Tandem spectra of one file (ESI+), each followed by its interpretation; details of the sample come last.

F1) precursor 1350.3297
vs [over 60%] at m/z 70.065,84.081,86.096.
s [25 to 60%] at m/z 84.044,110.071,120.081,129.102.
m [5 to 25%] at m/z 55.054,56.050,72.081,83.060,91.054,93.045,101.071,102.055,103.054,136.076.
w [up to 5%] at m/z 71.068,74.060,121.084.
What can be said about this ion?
Small ions: 136.076 C8H10NO+, 129.102 C6H13N2O+, 120.081 C8H10N+, 110.071 C5H8N3+, 103.054 C8H7+, 102.055 C4H8NO2+, 101.071 C4H9N2O+, 93.045 C5H5N2+, 91.054 C7H7+, 86.096 C5H12N+, 84.081 C5H10N+, 84.044 C4H6NO+, 83.060 C4H7N2+, 72.081 C4H10N+, 70.065 C4H8N+, 56.050 C3H6N+, 55.054 C4H7+. Commonly read as 136.076 (tyrosine immonium), 120.081 (phenylalanine immonium), 110.071 (histidine immonium), though other structures fit. Retention 308 s.

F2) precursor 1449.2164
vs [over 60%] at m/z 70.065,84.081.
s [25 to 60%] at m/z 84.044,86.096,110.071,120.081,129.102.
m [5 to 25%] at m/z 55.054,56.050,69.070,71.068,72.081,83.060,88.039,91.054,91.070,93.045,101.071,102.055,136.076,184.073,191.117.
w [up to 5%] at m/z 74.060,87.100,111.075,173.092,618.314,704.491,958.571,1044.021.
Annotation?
Small ions: 136.076 C8H10NO+, 129.102 C6H13N2O+, 120.081 C8H10N+, 110.071 C5H8N3+, 102.055 C4H8NO2+, 101.071 C4H9N2O+, 93.045 C5H5N2+, 91.054 C7H7+, 88.039 C3H6NO2+, 86.096 C5H12N+, 84.081 C5H10N+, 84.044 C4H6NO+, 83.060 C4H7N2+, 72.081 C4H10N+, 70.065 C4H8N+, 69.070 C5H9+, 56.050 C3H6N+, 55.054 C4H7+. Commonly read as 120.081 (phenylalanine immonium), 110.071 (histidine immonium), 84.081 (lysine or pipecolate immonium), though other structures fit. Retention 308 s.

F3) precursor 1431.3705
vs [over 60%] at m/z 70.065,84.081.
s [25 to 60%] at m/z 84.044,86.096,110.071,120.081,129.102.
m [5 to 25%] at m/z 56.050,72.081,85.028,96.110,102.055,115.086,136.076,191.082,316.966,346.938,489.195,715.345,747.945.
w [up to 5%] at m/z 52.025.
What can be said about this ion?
Small ions: 136.076 C8H10NO+, 129.102 C6H13N2O+, 120.081 C8H10N+, 115.086 C5H11N2O+, 110.071 C5H8N3+, 102.055 C4H8NO2+, 86.096 C5H12N+, 84.081 C5H10N+, 84.044 C4H6NO+, 72.081 C4H10N+, 70.065 C4H8N+, 56.050 C3H6N+. Commonly read as 120.081 (phenylalanine immonium), 110.071 (histidine immonium), 86.096 (leucine or isoleucine immonium), though other structures fit. Retention 308 s.

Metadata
Species: Mus musculus
Acquired on: Q Exactive
Run details: genotype: Baat knockout; material: blood serum; extract: 70% methanol
Dataset: BAAT knockout mouse metabolome
Keywords: Mouse, bile acid, BAAT
Accession: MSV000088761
